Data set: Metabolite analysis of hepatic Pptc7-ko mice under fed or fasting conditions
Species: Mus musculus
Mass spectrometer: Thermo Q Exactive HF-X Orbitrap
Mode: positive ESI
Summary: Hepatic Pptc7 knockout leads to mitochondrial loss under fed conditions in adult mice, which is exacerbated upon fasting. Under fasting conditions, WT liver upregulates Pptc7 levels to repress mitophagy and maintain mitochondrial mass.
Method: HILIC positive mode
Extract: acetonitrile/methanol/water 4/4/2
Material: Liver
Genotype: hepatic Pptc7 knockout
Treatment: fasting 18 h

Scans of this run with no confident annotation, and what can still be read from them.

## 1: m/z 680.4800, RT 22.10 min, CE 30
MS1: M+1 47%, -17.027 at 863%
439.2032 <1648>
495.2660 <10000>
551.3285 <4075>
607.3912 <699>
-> [M+NH4]+ of C42H63O4P; a weak lead is Tris(2,4-di-tert-butylphenyl)phosphate, CC(C)(C)c1ccc(OP(=O)(Oc2ccc(C(C)(C)C)cc2C(C)(C)C)Oc2ccc(C(C)(C)C)cc2C(C)(C)C)c(C(C)(C)C)c1 or something close to it. Class: Organic phosphoric acids and derivatives. (p = 0.63).
Fragment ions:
607.3912 C38H56O4P+ loss of C4H11N
495.2660 C30H40O4P+ loss of C12H27N
Ranked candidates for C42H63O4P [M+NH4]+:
Tris(2,4-di-tert-butylphenyl)phosphate, CC(C)(C)c1ccc(OP(=O)(Oc2ccc(C(C)(C)C)cc2C(C)(C)C)Oc2ccc(C(C)(C)C)cc2C(C)(C)C)c(C(C)(C)C)c1 0.32
other 0.68

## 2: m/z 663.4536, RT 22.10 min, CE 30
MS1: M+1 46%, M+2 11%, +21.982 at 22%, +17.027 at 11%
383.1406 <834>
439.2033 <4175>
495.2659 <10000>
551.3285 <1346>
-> Likely Tris(2,4-di-tert-butylphenyl)phosphate, CC(C)(C)c1ccc(OP(=O)(Oc2ccc(C(C)(C)C)cc2C(C)(C)C)Oc2ccc(C(C)(C)C)cc2C(C)(C)C)c(C(C)(C)C)c1 or a close isomer (C42H63O4P, [M+H]+). Class: Organic phosphoric acids and derivatives. (p = 0.83).
Fragment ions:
495.2659 C30H40O4P+ loss of C12H24
439.2033 C26H32O4P+
Ranked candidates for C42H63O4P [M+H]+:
Tris(2,4-di-tert-butylphenyl)phosphate, CC(C)(C)c1ccc(OP(=O)(Oc2ccc(C(C)(C)C)cc2C(C)(C)C)Oc2ccc(C(C)(C)C)cc2C(C)(C)C)c(C(C)(C)C)c1 0.43
tris(3,5-ditert-butylphenyl) phosphate, CC(C)(C)c1cc(OP(=O)(Oc2cc(C(C)(C)C)cc(C(C)(C)C)c2)Oc2cc(C(C)(C)C)cc(C(C)(C)C)c2)cc(C(C)(C)C)c1 0.03
other 0.54

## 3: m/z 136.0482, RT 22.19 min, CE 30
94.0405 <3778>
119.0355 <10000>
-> Ion formula C4H7N3NaO+; adduct and structure open. This ion alone may not settle the call. The spectrum may be mixed.

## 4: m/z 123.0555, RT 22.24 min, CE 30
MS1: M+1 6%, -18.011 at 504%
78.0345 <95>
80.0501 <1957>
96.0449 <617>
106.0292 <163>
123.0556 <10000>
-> Tentatively Nicotinamide, NC(=O)c1cccnc1 (C6H6N2O, [M+H]+). Class: Pyridines and derivatives. (p = 0.65).
Fragment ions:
123.0556 C6H7N2O+ (precursor)
106.0292 C6H4NO+ loss of NH3
96.0449 C5H6NO+ loss of HCN
80.0501 C5H6N+ loss of HNCO
78.0345 C5H4N+ loss of CH3NO
Ranked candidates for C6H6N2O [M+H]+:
Nicotinamide, NC(=O)c1cccnc1 0.65
other 0.35

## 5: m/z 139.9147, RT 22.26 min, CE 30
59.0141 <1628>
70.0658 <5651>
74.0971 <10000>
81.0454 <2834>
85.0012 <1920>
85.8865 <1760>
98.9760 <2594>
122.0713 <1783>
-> Not annotated.

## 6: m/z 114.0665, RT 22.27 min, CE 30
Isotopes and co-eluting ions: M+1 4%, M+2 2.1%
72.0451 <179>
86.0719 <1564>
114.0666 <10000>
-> [M+H]+ of C4H7N3O; a weak lead is Creatinine, CN1CC(=O)NC1=N or something close to it. (p = 0.68).
Fragment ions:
114.0666 C4H8N3O+ (precursor)
86.0719 C3H8N3+ loss of CO
72.0451 C3H6NO+ loss of CH2N2
Ranked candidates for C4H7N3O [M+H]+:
Creatinine, CN1CC(=O)NC1=N 0.34
other 0.66

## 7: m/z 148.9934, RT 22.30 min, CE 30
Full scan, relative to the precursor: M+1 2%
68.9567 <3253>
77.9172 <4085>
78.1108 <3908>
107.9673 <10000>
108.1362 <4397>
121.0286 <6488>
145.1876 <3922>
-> Reads as inorganic or metal-containing ion. A better scan would help confirm this. (p = 0.78)

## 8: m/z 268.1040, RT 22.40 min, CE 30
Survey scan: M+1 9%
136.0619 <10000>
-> Tentatively Adenosine, Nc1ncnc2c1ncn2C1OC(CO)C(O)C1O (C10H13N5O4, [M+H]+). Class: Purine nucleosides. (p = 0.64).
Fragment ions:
136.0619 C5H6N5+ loss of C5H8O4
Ranked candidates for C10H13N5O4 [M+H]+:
Adenosine, Nc1ncnc2c1ncn2C1OC(CO)C(O)C1O 0.64
other 0.36

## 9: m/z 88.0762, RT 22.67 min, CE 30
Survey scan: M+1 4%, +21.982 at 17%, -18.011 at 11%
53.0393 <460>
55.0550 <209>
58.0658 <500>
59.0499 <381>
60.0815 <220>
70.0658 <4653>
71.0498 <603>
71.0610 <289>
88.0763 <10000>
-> C4H10NO+; most likely C4H9NO as [M+H]+. No structure assigned. (p = 0.80).
Fragment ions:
88.0763 C4H10NO+ (precursor)
71.0498 C4H7O+ loss of NH3
70.0658 C4H8N+ loss of H2O
60.0815 C3H10N+ loss of CO
59.0499 C3H7O+ loss of CH3N
58.0658 C3H8N+ loss of CH2O
53.0393 C4H5+ loss of H2O + NH3
Ranked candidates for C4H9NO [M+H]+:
2-methylazetidin-2-ol, CC1(O)CCN1 0.04
3-aminobut-3-en-2-ol, C=C(N)C(C)O 0.04
1-imino-2-methylpropan-2-ol, CC(C)(O)C=N 0.03
other 0.89

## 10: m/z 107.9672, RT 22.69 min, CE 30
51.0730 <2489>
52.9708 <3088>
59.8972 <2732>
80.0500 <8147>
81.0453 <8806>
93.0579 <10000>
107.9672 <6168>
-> Unknown.

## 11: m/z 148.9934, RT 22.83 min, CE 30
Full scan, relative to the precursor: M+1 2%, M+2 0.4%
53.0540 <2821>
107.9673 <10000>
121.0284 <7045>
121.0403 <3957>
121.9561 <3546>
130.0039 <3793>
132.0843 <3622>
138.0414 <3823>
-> Reads as inorganic or metal-containing ion. A better scan would help confirm this. (p = 0.78)

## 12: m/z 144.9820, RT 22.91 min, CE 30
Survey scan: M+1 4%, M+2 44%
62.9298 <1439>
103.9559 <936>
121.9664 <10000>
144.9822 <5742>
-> Reads as inorganic or metal-containing ion. (p = 0.80)

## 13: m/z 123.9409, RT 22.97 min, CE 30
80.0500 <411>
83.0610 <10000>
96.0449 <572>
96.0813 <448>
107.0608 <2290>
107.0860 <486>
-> No confident match or formula.

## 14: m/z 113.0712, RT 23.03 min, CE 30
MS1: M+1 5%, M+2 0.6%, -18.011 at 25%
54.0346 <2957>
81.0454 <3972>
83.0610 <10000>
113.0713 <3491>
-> C5H9N2O+; most likely C5H8N2O as [M+H]+. No structure assigned. (p = 0.90).
Fragment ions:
113.0713 C5H9N2O+ (precursor)
83.0610 C4H7N2+ loss of CH2O
81.0454 C4H5N2+ loss of CH4O
54.0346 C3H4N+ loss of C2H5NO

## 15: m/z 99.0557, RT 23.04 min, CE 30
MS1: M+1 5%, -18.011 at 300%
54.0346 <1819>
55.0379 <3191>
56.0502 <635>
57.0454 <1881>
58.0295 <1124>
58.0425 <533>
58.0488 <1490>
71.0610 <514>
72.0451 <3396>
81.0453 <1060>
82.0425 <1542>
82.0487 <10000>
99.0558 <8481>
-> Precursor loses H2O to 81.0453, HCN to 72.0451, C2H2O to 57.0454, CH3NO to 54.0346. Fragments with one fitting formula: 81.0453 C4H5N2+, 72.0451 C3H6NO+, 71.0610 C3H7N2+.

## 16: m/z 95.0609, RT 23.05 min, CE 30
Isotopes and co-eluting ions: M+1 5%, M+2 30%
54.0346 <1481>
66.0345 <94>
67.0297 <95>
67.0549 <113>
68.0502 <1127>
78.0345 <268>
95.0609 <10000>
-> Precursor loses NH3 to 78.0345, HCN to 68.0502. Fragments with one fitting formula: 78.0345 C5H4N+, 67.0549 C5H7+, 67.0297 C3H3N2+.

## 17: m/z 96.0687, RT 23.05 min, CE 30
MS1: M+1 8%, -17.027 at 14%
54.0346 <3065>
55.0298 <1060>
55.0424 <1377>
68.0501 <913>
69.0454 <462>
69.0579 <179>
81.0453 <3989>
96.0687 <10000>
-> Fragments with one fitting formula: 81.0453 C4H5N2+, 69.0454 C3H5N2+, 68.0501 C4H6N+.

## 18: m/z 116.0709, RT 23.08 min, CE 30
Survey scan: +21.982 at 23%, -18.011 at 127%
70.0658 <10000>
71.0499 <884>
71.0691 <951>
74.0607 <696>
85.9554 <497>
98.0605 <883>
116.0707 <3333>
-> [M+H]+ of C5H9NO2; a weak lead is Proline, O=C(O)C1CCCN1 or something close to it. Class: Carboxylic acids and derivatives. (p = 0.61).
Fragment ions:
116.0707 C5H10NO2+ (precursor)
98.0605 C5H8NO+ loss of H2O
74.0607 C3H8NO+ loss of C2H2O
71.0499 C4H7O+ loss of CH3NO
70.0658 C4H8N+ loss of CH2O2
Ranked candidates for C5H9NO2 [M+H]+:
Proline, O=C(O)C1CCCN1 0.45
other 0.55

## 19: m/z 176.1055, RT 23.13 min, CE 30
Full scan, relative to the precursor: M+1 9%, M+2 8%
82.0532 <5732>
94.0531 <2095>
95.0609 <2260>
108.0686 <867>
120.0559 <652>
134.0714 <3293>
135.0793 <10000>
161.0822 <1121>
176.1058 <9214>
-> Fragments with one fitting formula: 161.0822 C8H9N4+, 134.0714 C7H8N3+, 120.0559 C6H6N3+.

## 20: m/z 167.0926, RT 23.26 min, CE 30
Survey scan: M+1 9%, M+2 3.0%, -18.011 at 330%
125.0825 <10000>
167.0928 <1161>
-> C7H11N4O+; most likely C7H10N4O as [M+H]+. No structure assigned. Class: Organonitrogen compounds. (p = 0.78).
Fragment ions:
167.0928 C7H11N4O+ (precursor)
125.0825 C5H9N4+ loss of C2H2O
Ranked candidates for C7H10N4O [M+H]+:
CC(=O)Nc1nc(C)nc(C)n1 (in silico) 0.09
CC(=O)Nc1nnc(C)c(C)n1 (in silico) 0.07
other 0.84

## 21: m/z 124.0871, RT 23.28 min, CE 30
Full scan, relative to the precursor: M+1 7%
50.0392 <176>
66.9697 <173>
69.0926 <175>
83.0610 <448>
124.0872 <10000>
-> Ion formula C6H10N3+; adduct and structure open. A better scan would help confirm this.

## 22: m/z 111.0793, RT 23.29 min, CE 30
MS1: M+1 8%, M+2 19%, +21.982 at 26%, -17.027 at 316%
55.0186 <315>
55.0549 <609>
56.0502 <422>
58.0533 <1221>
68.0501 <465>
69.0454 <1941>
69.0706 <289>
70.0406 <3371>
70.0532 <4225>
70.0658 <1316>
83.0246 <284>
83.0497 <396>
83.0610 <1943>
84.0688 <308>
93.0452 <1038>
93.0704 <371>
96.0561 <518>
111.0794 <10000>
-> Fragments with one fitting formula: 96.0561 C4H6N3+, 93.0704 C7H9+, 83.0610 C4H7N2+, 83.0497 C5H7O+, 70.0406 C2H4N3+, 69.0454 C3H5N2+, 68.0501 C4H6N+.

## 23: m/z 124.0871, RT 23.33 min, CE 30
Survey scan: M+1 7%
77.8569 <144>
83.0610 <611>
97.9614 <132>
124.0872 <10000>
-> Ion formula C6H10N3+; adduct and structure open. A better scan would help confirm this. (p = 0.98).
Fragment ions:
124.0872 C6H10N3+ (precursor)
83.0610 C4H7N2+ loss of C2H3N

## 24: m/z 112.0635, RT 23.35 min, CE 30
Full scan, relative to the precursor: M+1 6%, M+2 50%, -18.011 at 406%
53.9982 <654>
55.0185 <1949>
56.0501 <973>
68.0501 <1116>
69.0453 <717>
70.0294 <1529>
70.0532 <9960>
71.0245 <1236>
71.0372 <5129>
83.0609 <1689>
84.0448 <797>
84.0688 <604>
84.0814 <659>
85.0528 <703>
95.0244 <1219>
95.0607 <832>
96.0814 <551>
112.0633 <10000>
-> Precursor loses C2H2O to 70.0532. Fragments with one fitting formula: 95.0607 C5H7N2+, 84.0448 C4H6NO+, 83.0609 C4H7N2+, 71.0245 C2H3N2O+, 70.0294 C3H4NO+, 69.0453 C3H5N2+, 68.0501 C4H6N+, 56.0501 C3H6N+.

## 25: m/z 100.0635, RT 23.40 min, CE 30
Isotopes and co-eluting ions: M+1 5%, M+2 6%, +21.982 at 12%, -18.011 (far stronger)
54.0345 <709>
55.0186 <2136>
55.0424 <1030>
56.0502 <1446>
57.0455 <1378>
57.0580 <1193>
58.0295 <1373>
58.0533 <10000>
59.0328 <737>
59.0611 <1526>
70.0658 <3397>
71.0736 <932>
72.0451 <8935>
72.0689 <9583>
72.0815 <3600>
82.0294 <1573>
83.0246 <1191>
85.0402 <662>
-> Precursor loses CO to 72.0689, C2H2O to 58.0533, HNCO to 57.0580, CH3NO to 55.0424. Fragments with one fitting formula: 85.0402 C3H5N2O+, 72.0451 C3H6NO+, 70.0658 C4H8N+. Commonly read as 70.0658 (proline immonium), though other structures fit.
